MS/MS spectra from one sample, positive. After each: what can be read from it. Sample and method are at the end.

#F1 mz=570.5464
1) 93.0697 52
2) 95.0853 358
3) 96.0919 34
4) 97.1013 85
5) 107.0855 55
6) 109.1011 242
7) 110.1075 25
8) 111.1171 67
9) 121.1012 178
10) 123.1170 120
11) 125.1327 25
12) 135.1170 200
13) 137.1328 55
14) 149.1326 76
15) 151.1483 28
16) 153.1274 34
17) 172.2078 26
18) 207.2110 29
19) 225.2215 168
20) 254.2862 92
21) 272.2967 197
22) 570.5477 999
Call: Small ions: 153.1274 C10H17O+, 151.1483 C11H19+, 149.1326 C11H17+, 137.1328 C10H17+, 135.1170 C10H15+, 125.1327 C9H17+, 123.1170 C9H15+, 121.1012 C9H13+, 111.1171 C8H15+, 109.1011 C8H13+, 107.0855 C8H11+, 97.1013 C7H13+, 95.0853 C7H11+, 93.0697 C7H9+. Tentative formulas, best first: C35H72NO4+ (82% of fragment height). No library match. Retention 951 s.

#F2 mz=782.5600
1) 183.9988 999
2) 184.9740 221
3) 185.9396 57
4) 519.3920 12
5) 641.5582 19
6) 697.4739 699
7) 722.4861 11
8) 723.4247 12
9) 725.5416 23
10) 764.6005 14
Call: Best ion formula, uncertain: C44H79NO8P+. What was isolated is the M+2 isotope of that ion. Retention 975 s.

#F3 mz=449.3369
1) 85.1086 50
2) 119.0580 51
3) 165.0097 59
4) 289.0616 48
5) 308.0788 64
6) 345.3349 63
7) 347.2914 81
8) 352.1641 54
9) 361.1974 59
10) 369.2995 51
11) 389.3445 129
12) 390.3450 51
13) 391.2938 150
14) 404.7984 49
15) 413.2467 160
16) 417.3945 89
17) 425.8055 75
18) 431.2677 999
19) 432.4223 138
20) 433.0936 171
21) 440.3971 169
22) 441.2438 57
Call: Best ion formula, uncertain: C26H45N2O4+. This scan alone may not settle the call. Some main peaks are unassigned, so the spectrum may be mixed. Retention 915 s.

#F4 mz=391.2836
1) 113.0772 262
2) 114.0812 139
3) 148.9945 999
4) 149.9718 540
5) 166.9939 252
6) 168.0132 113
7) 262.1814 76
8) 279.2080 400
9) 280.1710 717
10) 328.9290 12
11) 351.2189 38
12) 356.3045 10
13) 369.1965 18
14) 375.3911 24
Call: Best ion formula, uncertain: C24H39O4+. This scan alone may not settle the call. Some main peaks are unassigned, so the spectrum may be mixed. Retention 948 s.

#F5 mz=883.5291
1) 265.0742 26
2) 282.9621 876
3) 283.7000 11
4) 441.2482 16
5) 601.4800 456 (C38H65O5+)
6) 603.2329 19
7) 621.2449 15
8) 623.4514 999 (C36H63O8+)
9) 641.4948 76 (C44H65O3+)
10) 798.3364 13
11) 865.4053 25
Call: Tentatively the lipid PI 38:6 (C47H79O13P, [M+H]+). This scan alone may not settle the call. (p = 0.51). Retention 923 s.

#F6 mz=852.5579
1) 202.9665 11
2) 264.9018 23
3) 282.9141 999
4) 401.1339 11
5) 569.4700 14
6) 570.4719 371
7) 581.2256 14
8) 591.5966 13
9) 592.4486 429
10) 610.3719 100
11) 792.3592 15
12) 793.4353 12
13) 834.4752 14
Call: Best ion formula, uncertain: C43H83NO13P+. This ion alone may not settle the call. Retention 932 s.

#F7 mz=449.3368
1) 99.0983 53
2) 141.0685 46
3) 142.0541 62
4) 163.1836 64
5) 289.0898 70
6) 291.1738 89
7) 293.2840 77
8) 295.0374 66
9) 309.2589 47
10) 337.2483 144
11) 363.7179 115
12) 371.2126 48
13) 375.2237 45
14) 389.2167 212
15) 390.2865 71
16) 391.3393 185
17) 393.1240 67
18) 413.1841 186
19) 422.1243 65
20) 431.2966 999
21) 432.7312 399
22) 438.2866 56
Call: Best ion formula, uncertain: C26H45N2O4+. This scan alone may not settle the call. Some main peaks are unassigned, so the spectrum may be mixed. Retention 949 s.

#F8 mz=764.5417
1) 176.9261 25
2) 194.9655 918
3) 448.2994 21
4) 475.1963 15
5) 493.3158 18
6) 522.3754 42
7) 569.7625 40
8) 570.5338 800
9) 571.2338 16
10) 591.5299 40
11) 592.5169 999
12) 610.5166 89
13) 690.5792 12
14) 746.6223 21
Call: Best ion formula, uncertain: C40H79NO10P+. This scan alone may not settle the call. Retention 953 s.

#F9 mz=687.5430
1) 184.0000 999 (C3H7NO6P+)
2) 669.5281 126
3) 670.4943 13
Call: C38H76N2O6P+; most likely C38H75N2O6P as [M+H]+. No structure assigned. This scan alone may not settle the call. (p = 0.87). Retention 922 s.

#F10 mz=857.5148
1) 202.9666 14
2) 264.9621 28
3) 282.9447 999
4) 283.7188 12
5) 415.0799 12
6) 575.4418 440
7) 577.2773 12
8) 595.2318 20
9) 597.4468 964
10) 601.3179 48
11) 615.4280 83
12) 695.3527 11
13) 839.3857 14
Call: Best ion formula, uncertain: C43H79NaO13P+. Class: Glycerophospholipids. This scan alone may not settle the call. (p = 0.84). Retention 904 s.

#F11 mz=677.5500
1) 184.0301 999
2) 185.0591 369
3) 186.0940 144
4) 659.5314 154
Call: Best ion formula, uncertain: C37H76N2O6P+. What was isolated is the M+2 isotope of that ion. Retention 970 s.

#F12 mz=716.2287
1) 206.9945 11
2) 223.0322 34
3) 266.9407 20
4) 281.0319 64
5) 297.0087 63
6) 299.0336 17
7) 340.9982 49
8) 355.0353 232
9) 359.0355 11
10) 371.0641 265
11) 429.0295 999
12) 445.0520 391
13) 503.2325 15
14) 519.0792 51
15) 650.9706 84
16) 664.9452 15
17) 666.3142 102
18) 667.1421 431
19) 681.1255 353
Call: Reads as siloxane background ion. This scan alone may not settle the call. (p = 0.93). Retention 908 s.

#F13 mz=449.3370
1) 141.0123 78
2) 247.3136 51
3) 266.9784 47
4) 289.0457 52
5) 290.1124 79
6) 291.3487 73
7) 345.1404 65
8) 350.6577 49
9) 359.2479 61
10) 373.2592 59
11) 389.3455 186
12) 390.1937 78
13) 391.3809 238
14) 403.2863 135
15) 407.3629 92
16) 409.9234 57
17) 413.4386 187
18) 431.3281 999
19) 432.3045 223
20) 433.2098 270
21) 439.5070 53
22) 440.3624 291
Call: Best ion formula, uncertain: C26H45N2O4+. Retention 971 s.

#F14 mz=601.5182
1) 93.0697 119 (C7H9+)
2) 95.0854 430 (C7H11+)
3) 97.1011 148 (C7H13+)
4) 107.0856 103 (C8H11+)
5) 109.1012 290 (C8H13+)
6) 111.1168 59 (C8H15+)
7) 119.0857 38 (C9H11+)
8) 121.1013 188 (C9H13+)
9) 123.1170 173 (C9H15+)
10) 133.1014 68 (C10H13+)
11) 135.1171 154 (C10H15+)
12) 137.1327 82 (C10H17+)
13) 147.1170 55 (C11H15+)
14) 149.1327 112 (C11H17+)
15) 151.1484 53 (C11H19+)
16) 161.1327 60 (C12H17+)
17) 163.1483 92 (C12H19+)
18) 175.1483 51 (C13H19+)
19) 247.2425 55 (C18H31+)
20) 263.2373 133 (C18H31O+)
21) 265.2530 148 (C18H33O+)
22) 601.5197 999 (C39H69O4+ (precursor))
Call: C39H69O4+; most likely C39H70O5 as [M+H-H2O]+. No structure assigned. (p = 0.84). Retention 932 s.

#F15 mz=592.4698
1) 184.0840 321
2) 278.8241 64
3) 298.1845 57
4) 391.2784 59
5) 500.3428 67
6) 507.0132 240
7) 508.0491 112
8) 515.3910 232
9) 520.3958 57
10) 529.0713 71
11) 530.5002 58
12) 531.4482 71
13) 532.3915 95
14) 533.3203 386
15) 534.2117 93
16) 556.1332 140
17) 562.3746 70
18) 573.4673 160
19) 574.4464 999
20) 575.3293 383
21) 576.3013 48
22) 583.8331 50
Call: The ion is C32H67NO6P+. This scan alone may not settle the call. Some main peaks are unassigned, so the spectrum may be mixed. Retention 882 s.

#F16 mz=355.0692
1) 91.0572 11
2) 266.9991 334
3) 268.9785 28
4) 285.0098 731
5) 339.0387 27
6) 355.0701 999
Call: Reads as siloxane background ion. (p = 0.95). Retention 946 s.

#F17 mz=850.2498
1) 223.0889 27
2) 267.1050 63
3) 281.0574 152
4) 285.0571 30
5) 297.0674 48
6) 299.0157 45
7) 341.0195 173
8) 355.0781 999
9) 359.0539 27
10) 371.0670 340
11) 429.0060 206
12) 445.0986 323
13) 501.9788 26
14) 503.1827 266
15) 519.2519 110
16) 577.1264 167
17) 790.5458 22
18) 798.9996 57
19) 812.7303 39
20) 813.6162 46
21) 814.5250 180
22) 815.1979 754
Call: Reads as siloxane background ion. This scan alone may not settle the call. (p = 0.93). Retention 951 s.

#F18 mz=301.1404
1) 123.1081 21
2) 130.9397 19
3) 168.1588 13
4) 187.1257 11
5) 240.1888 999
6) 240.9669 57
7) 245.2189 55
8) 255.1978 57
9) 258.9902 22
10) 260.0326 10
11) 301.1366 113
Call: Best ion formula, uncertain: C16H22NaO4+. Some main peaks are unassigned, so the spectrum may be mixed. Retention 976 s.

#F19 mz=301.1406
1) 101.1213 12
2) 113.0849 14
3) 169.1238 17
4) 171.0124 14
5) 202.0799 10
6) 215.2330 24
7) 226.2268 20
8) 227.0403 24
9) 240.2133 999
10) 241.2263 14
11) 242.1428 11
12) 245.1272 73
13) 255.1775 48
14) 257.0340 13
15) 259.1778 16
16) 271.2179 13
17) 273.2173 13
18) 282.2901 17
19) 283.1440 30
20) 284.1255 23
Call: Best ion formula, uncertain: C16H22NaO4+. This scan alone may not settle the call. Some main peaks are unassigned, so the spectrum may be mixed. Retention 945 s.

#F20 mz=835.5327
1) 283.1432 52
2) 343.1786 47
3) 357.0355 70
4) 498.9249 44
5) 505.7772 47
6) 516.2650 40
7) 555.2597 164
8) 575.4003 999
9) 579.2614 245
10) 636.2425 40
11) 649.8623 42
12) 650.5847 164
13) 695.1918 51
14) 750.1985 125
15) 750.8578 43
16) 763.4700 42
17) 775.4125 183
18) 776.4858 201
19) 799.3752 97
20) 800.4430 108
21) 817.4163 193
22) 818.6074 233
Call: Best ion formula, uncertain: C43H80O13P+. This scan alone may not settle the call. Retention 907 s.

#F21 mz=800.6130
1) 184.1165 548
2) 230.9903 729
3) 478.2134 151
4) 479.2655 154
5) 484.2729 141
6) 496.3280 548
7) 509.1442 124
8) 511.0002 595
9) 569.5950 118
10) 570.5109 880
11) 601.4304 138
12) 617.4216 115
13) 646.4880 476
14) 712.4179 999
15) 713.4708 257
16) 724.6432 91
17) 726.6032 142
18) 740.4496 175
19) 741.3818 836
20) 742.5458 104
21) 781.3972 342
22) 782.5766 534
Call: Best ion formula, uncertain: C45H87NO8P+. This scan alone may not settle the call. Retention 956 s.

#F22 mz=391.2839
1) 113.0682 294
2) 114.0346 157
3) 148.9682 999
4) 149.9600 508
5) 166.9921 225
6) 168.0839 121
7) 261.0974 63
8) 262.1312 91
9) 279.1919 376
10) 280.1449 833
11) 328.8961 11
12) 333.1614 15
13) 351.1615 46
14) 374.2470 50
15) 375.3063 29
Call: The ion is C24H39O4+. This scan alone may not settle the call. Some main peaks are unassigned, so the spectrum may be mixed. Retention 909 s.

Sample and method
Acquired on: LTQ Velos ETD
Sample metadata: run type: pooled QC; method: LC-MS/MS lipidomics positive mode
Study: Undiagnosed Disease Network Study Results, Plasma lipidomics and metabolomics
